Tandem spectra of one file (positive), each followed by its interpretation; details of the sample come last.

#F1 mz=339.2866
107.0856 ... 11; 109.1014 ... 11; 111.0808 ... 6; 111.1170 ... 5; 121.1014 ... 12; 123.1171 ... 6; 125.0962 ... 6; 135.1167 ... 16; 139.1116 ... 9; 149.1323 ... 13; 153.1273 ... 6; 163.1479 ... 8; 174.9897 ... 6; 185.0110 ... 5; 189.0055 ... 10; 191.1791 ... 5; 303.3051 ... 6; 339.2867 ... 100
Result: Fragments with one fitting formula: 139.1116 C9H15O+, 135.1167 C10H15+, 125.0962 C8H13O+, 123.1171 C9H15+, 111.1170 C8H15+, 111.0808 C7H11O+, 109.1014 C8H13+, 107.0856 C8H11+. No formula scored well. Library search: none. Eluted at 7.0 min.

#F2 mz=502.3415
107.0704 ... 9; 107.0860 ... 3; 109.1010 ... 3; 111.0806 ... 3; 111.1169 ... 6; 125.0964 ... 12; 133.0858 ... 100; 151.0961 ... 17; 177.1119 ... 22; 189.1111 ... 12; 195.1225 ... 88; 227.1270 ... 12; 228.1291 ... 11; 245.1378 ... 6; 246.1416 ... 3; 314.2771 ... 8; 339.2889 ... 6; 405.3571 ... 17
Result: Fragments with one fitting formula: 133.0858 C6H13O3+, 125.0964 C8H13O+, 111.1169 C8H15+, 107.0704 C4H11O3+. Possible markers: 133.0858 (polyethylene glycol unit). No formula scored well. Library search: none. Eluted at 7.1 min.

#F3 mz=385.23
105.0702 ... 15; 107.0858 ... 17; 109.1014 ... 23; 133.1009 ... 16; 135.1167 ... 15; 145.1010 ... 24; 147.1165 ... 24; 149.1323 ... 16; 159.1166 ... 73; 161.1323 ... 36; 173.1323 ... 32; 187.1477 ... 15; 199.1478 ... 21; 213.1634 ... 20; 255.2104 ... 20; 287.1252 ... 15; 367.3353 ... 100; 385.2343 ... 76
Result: Fragments with one fitting formula: 173.1323 C13H17+, 161.1323 C12H17+, 159.1166 C12H15+, 149.1323 C11H17+, 147.1165 C11H15+, 145.1010 C11H13+, 135.1167 C10H15+, 133.1009 C10H13+, 109.1014 C8H13+, 107.0858 C8H11+, 105.0702 C8H9+. No formula scored well. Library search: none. Eluted at 7.1 min.

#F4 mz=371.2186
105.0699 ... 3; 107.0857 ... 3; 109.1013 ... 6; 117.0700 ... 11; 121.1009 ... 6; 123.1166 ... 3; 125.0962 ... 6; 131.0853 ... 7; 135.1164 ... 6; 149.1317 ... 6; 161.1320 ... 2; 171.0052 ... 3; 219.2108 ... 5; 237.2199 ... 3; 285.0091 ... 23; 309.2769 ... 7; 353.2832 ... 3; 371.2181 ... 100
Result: Fragments with one fitting formula: 161.1320 C12H17+, 149.1317 C11H17+, 135.1164 C10H15+, 131.0853 C10H11+, 125.0962 C8H13O+, 123.1166 C9H15+, 117.0700 C9H9+, 109.1013 C8H13+, 107.0857 C8H11+, 105.0699 C8H9+. No formula scored well. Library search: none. Eluted at 7.1 min.

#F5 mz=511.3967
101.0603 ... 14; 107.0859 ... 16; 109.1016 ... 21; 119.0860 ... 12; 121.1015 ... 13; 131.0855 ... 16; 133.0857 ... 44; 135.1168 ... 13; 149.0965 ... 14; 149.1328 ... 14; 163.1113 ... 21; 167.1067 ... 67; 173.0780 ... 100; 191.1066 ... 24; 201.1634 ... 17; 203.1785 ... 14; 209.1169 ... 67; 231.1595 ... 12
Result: Fragments with one fitting formula: 149.1328 C11H17+, 149.0965 C10H13O+, 135.1168 C10H15+, 133.0857 C6H13O3+, 131.0855 C10H11+, 119.0860 C9H11+, 109.1016 C8H13+, 107.0859 C8H11+, 101.0603 C5H9O2+. Possible markers: 133.0857 (polyethylene glycol unit). No formula scored well. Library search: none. Eluted at 7.1 min.

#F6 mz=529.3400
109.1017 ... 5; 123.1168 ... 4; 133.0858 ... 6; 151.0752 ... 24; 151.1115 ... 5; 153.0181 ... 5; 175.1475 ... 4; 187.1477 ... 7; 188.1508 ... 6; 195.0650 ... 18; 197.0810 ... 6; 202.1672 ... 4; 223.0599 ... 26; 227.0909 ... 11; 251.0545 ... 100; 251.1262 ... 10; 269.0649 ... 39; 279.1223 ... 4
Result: Fragments with one fitting formula: 133.0858 C6H13O3+, 109.1017 C8H13+. No formula scored well. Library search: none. Eluted at 7.2 min.

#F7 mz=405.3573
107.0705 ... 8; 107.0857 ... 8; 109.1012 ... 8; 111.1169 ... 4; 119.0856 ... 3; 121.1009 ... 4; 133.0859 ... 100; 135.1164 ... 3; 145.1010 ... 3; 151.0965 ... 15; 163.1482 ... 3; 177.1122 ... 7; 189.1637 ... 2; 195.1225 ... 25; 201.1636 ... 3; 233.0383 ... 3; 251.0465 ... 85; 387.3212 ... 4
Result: Fragments with one fitting formula: 151.0965 C6H15O4+, 133.0859 C6H13O3+, 109.1012 C8H13+, 107.0857 C8H11+, 107.0705 C4H11O3+. Possible markers: 133.0859 (polyethylene glycol unit). No formula scored well. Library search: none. Eluted at 7.0 min.

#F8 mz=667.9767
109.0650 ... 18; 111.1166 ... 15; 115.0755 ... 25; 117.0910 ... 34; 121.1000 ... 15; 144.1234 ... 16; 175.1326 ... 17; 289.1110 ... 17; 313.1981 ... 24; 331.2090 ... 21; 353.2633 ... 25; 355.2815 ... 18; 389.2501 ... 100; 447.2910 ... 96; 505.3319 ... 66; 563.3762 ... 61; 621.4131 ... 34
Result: Fragments with one fitting formula: 117.0910 C6H13O2+, 115.0755 C6H11O2+, 111.1166 C8H15+, 109.0650 C7H9O+. No formula scored well. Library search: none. Eluted at 7.2 min.

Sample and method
The study covers: Homo sapiens, Felis catus
Mass spectrometer: qExactive
Preparation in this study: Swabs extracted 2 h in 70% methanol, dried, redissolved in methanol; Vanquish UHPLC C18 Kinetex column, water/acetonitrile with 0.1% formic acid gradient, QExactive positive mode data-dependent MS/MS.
Extract: 70% methanol swab extract
Method: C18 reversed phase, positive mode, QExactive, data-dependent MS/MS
Title: Fermentation Festival Samples GNPS
Keywords: Fermentation
